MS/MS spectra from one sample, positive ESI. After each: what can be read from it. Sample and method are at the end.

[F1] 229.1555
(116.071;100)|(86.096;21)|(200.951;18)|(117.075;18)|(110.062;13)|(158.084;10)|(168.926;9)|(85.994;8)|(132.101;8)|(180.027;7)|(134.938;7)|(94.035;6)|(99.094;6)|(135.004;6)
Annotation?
Tentative composition C11H21N2O3+. (p = 0.57). Retention 58 s.
Peaks:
132.101: C6H14NO2+
116.071: C5H10NO2+
86.096: C5H12N+

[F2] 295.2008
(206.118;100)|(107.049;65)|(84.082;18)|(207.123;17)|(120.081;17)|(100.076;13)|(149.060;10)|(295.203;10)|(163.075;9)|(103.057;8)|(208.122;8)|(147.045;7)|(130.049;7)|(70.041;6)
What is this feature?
Likely formula C16H26N2O3 ([M+H]+, ion C16H27N2O3+). This scan alone may not settle the call. (p = 0.74). Retention 56 s.
Peaks:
295.203: C16H27N2O3+ (precursor)
206.118: C12H16NO2+
163.075: C10H11O2+
149.060: C9H9O2+
147.045: C9H7O2+
130.049: C5H8NO3+
120.081: C8H10N+
107.049: C7H7O+
100.076: C5H10NO+

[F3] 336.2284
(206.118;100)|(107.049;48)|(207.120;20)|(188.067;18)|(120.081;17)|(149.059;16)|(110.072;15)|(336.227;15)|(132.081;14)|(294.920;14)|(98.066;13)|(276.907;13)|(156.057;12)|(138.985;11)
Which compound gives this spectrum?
Likely formula C18H29N3O3 ([M+H]+, ion C18H30N3O3+). Likely class: Phenols. This scan alone may not settle the call. (p = 0.92). Retention 78 s.
Peaks:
336.227: C18H30N3O3+ (precursor)
206.118: C12H16NO2+
156.057: C11H8O+•
149.059: C7H7N3O+•
132.081: C9H10N+
120.081: C8H10N+
110.072: C5H8N3+
107.049: C7H7O+
Structure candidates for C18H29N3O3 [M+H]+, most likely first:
CC(=O)NCCCCNCCCNC(=O)CCc1ccc(O)cc1 (in silico) (0.20)
something else (0.80)

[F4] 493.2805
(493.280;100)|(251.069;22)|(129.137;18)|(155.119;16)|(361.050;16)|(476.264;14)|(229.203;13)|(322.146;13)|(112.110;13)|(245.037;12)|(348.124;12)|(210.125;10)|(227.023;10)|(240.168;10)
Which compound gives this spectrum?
Tentative composition C28H37N4O4+. The call may need more than this one scan. Retention 89 s.

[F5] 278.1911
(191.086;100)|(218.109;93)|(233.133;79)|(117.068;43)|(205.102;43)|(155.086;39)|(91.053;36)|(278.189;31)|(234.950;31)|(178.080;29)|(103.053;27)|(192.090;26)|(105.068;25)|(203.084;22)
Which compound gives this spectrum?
Composition C20H24N+; not identified further. This scan alone may not settle the call. Retention 145 s.

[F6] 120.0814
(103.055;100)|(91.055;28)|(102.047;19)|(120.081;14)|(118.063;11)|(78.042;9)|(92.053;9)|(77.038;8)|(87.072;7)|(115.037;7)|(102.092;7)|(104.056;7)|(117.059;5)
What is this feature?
Composition C8H10N+; not identified further. This scan alone may not settle the call. (p = 0.91). Retention 34 s.
Peaks:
120.081: C8H10N+ (precursor)
103.055: C8H7+
102.047: C8H6+•
91.055: C7H7+
77.038: C6H5+

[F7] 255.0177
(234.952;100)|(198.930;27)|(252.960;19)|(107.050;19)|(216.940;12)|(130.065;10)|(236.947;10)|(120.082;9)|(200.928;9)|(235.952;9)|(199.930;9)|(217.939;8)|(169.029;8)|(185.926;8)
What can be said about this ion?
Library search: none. No confident formula. By mass alone: 107.050 C7H7O+. Retention 86 s.

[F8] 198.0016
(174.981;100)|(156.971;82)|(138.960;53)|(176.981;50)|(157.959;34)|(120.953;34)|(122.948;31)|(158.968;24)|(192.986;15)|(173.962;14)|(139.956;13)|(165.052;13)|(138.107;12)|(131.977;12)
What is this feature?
Reads as inorganic or metal-containing ion. (p = 0.65). Retention 114 s.

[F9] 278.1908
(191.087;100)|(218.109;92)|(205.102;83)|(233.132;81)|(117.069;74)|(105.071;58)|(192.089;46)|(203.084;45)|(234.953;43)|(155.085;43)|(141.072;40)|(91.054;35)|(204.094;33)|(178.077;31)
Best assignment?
Composition C20H24N+; not identified further. This scan alone may not settle the call. Retention 147 s.

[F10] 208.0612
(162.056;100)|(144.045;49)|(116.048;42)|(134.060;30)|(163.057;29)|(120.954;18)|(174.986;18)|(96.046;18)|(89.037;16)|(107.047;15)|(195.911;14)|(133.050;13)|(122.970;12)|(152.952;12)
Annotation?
Composition C10H10NO4+; not identified further. This scan alone may not settle the call. Retention 89 s.

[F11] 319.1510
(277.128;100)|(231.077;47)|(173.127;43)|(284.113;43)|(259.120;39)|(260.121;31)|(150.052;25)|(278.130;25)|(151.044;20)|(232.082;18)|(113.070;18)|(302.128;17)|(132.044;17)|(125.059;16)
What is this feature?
Tentative composition C14H19N6O3+. This scan alone may not settle the call. (p = 0.72). Retention 119 s.
Peaks:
284.113: C14H14N5O2+
277.128: C13H17N4O3+
259.120: C13H15N4O2+
231.077: C12H11N2O3+
132.044: C8H6NO+
125.059: C5H7N3O+•

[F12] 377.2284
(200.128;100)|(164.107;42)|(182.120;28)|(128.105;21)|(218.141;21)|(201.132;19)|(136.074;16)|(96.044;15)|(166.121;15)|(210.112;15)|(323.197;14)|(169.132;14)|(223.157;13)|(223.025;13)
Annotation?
Likely formula C17H32N2O7 ([M+H]+, ion C17H33N2O7+). This scan alone may not settle the call. (p = 0.76). Retention 140 s.
Peaks:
323.197: C17H27N2O4+
223.157: C13H21NO2+•
200.128: C10H18NO3+
164.107: C10H14NO+
96.044: C5H6NO+

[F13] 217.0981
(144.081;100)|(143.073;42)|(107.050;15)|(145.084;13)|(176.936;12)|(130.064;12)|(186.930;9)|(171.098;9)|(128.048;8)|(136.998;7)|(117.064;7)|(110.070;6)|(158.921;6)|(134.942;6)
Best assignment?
Tentative composition C12H13N2O2+. (p = 0.73). Retention 90 s.
Peaks:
144.081: C10H10N+
143.073: C10H9N+•
107.050: C7H7O+

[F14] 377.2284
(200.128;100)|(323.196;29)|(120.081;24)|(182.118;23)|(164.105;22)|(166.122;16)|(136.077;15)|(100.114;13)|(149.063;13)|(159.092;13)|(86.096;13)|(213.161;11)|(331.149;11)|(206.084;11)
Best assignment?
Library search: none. Ranked ion formulas (unconfirmed): C17H33N2O7+ (score 0.16, explains 61%). Losses from the precursor: 3 H2O to 323.196. By mass alone: 159.092 C10H11N2+, 120.081 C8H10N+, 86.096 C5H12N+. Possible markers: 120.081 (phenylalanine immonium). Retention 159 s.

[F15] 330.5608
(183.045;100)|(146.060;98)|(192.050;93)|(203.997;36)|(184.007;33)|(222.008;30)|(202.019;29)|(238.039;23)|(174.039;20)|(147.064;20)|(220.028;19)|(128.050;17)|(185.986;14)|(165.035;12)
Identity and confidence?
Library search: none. No confident formula. By mass alone: 128.050 C9H6N+. Retention 45 s.

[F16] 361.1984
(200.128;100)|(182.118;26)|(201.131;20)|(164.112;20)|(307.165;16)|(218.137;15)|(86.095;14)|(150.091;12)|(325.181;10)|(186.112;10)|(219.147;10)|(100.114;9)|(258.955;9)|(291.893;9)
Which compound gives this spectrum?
Tentative composition C16H29N2O7+. This scan alone may not settle the call. (p = 0.65). Retention 80 s.
Peaks:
307.165: C16H23N2O4+
200.128: C10H18NO3+
186.112: C9H16NO3+
182.118: C10H16NO2+
150.091: C9H12NO+

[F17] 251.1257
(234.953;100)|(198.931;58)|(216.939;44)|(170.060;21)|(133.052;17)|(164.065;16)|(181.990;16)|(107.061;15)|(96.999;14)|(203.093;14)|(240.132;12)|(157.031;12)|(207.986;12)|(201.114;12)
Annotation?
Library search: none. No confident formula. By mass alone: 107.061 C6H7N2+. Retention 156 s.

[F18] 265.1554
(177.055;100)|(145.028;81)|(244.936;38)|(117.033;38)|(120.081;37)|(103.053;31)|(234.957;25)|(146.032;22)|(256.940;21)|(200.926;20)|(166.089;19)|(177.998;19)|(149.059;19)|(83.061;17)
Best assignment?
Tentative composition C14H21N2O3+. Much of the strong signal is not assigned to this ion. Retention 122 s.

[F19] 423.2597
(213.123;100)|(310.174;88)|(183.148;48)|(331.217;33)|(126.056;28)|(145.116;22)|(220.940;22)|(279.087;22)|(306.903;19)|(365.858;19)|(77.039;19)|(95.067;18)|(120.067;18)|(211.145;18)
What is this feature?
Tentative composition C21H35N4O5+. Retention 130 s.

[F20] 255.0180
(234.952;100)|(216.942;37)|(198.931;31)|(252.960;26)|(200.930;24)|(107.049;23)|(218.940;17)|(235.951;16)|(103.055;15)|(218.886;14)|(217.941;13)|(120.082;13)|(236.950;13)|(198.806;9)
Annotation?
Reads as inorganic or metal-containing ion. (p = 0.65). Retention 92 s.

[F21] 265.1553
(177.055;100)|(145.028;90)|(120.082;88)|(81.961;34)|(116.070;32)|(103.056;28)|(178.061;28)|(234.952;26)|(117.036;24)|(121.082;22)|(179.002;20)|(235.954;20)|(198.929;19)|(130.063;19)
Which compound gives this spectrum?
Tentative composition C14H21N2O3+. Much of the strong signal is not assigned to this ion. Retention 123 s.

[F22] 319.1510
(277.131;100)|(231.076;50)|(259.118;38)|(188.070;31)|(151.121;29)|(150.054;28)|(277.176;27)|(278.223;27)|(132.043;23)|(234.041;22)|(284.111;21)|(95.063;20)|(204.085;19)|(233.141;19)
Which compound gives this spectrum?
Tentative composition C14H19N6O3+. This scan alone may not settle the call. Retention 115 s.

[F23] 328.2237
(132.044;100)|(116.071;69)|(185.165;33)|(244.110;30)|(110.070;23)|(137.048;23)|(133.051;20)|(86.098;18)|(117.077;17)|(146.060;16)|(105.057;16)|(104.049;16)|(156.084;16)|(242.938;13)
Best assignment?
Tentative composition C16H30N3O4+. (p = 0.55). Retention 145 s.
Peaks:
185.165: C10H21N2O+
146.060: C9H8NO+
137.048: C7H7NO2+•
132.044: C8H6NO+
116.071: C5H10NO2+
105.057: C7H7N+•
104.049: C7H6N+
Structure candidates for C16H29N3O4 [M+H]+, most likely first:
Ile-Val-Pro, CCC(C)C(N)C(=O)NC(C(=O)N1CCCC1C(=O)O)C(C)C (0.15)
Val-Leu-Pro, CC(C)CC(NC(=O)C(N)C(C)C)C(=O)N1CCCC1C(=O)O (0.08)
Leu-Val-Pro, CC(C)CC(N)C(=O)NC(C(=O)N1CCCC1C(=O)O)C(C)C (0.07)
Val-Ile-Pro, CCC(C)C(NC(=O)C(N)C(C)C)C(=O)N1CCCC1C(=O)O (0.04)
something else (0.66)

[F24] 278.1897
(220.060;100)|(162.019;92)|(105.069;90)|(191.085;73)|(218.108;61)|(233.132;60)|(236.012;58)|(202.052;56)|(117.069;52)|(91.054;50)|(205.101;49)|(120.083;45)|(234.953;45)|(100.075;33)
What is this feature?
Composition C20H24N+; not identified further. Much of the strong signal is not assigned to this ion. Retention 50 s.

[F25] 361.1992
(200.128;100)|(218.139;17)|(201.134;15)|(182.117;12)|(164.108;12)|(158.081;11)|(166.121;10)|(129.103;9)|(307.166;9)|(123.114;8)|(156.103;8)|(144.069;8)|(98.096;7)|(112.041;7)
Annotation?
Tentative composition C16H29N2O7+. This scan alone may not settle the call. (p = 0.75). Retention 82 s.
Peaks:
307.166: C16H23N2O4+
218.139: C10H20NO4+
200.128: C10H18NO3+
182.117: C10H16NO2+
164.108: C10H14NO+
158.081: C7H12NO3+
98.096: C6H12N+

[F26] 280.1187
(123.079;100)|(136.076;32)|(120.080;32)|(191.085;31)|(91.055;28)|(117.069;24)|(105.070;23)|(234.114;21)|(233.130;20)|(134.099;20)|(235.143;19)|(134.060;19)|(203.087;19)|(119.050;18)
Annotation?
Tentative composition C14H18NO5+. Much of the strong signal is not assigned to this ion. Retention 35 s.

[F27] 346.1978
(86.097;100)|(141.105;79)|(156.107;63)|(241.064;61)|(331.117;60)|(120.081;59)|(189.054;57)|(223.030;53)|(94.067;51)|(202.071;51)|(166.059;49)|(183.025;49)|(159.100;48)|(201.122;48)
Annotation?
Composition C15H28N3O6+; not identified further. This scan alone may not settle the call. Retention 155 s.

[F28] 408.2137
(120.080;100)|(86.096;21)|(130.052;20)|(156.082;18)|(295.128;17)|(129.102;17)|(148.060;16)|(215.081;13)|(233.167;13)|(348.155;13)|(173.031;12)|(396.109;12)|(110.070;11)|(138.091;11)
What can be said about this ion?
Tentative composition C20H30N3O6+. (p = 0.54). Retention 152 s.
Peaks:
348.155: C17H22N3O5+
295.128: C14H19N2O5+
215.081: C12H11N2O2+
156.082: C11H10N+
148.060: C5H10NO4+
138.091: C8H12NO+
130.052: C8H6N2+•
129.102: C6H13N2O+
86.096: C5H12N+
Structure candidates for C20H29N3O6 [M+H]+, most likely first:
Phe-Leu-Glu, CC(C)CC(NC(=O)C(N)Cc1ccccc1)C(=O)NC(CCC(=O)O)C(=O)O (0.10)
Phe-Ile-Glu, CCC(C)C(NC(=O)C(N)Cc1ccccc1)C(=O)NC(CCC(=O)O)C(=O)O (0.06)
Ile-Phe-Glu, CCC(C)C(N)C(=O)NC(Cc1ccccc1)C(=O)NC(CCC(=O)O)C(=O)O (0.05)
Leu-Phe-Glu, CC(C)CC(N)C(=O)NC(Cc1ccccc1)C(=O)NC(CCC(=O)O)C(=O)O (0.04)
something else (0.75)

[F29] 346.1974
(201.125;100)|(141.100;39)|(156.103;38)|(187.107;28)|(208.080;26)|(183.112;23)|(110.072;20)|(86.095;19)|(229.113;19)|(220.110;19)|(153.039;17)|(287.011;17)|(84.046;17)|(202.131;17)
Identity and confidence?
Likely formula C15H27N3O6 ([M+H]+, ion C15H28N3O6+). This scan alone may not settle the call. (p = 0.93). Retention 153 s.
Peaks:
220.110: C13H16O3+•
201.125: C12H15N3+•
187.107: C8H15N2O3+
156.103: C8H14NO2+
153.039: C4H9O6+
Structure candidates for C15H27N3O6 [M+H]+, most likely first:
Asp-Ile-Val, CCC(C)C(NC(=O)C(N)CC(=O)O)C(=O)NC(C(=O)O)C(C)C (0.13)
Asp-Leu-Val, CC(C)CC(NC(=O)C(N)CC(=O)O)C(=O)NC(C(=O)O)C(C)C (0.11)
something else (0.76)

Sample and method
Species: Mus musculus
MS platform: maXis
Treatment: pHMO in drinking water
Time: day of treatment: d1
Method: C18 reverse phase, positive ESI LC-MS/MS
Treatment stage: Treatment
Material: feces
MassIVE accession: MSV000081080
